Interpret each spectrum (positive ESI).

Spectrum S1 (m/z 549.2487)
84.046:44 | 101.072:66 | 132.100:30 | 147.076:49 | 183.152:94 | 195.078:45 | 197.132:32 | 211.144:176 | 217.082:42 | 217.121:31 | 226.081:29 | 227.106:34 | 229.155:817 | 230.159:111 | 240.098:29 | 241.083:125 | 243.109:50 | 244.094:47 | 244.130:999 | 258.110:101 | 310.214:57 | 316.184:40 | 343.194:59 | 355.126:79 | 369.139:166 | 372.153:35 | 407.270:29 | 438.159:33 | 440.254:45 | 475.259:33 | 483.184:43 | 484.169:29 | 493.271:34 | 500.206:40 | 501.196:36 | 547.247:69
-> Fragments with one fitting formula: 101.072 C4H9N2O+. Candidate ion formulas, none certain: C20H41N2O15+, score 0.08. RT 2.8 min.

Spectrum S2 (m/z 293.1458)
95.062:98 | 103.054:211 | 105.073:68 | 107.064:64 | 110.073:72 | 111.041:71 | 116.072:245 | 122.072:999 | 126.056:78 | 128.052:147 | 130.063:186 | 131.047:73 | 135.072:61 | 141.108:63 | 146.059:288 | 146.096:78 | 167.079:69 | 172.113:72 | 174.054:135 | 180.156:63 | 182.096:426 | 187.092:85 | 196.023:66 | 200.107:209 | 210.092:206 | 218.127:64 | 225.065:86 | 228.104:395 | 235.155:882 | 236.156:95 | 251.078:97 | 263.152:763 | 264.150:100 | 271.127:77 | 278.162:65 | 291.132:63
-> Fragments with one fitting formula: 126.056 C6H8NO2+, 116.072 C5H10NO2+, 95.062 C5H7N2+. RT 3.3 min.

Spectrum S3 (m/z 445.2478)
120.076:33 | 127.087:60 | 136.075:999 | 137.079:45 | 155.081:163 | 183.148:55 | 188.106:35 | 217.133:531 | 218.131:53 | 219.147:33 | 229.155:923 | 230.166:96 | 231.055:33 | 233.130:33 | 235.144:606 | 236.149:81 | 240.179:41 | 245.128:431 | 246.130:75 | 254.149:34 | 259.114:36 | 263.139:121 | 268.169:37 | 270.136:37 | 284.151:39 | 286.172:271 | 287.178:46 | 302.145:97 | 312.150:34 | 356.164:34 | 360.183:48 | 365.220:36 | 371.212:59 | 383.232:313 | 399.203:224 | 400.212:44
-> Losses from the precursor: C2H6O to 399.203. Candidate ion formulas, none certain: C28H33N2O3+, score 0.16. RT 4.0 min.

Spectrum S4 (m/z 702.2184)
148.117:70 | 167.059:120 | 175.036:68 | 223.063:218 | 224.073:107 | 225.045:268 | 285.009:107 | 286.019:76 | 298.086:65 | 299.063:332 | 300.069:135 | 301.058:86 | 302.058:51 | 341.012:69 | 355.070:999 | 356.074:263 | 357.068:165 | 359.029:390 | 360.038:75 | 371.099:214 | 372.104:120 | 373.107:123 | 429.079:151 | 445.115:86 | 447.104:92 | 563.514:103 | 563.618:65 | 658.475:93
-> Reads as siloxane background ion. Estimated probability 0.95. RT 9.9 min.

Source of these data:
Mass spectrometer: maXis
Treatment: Glycocholic acid
Time: 6 h
Setting: bioreactor
Dataset: Bile Acid Bioreactor Samples
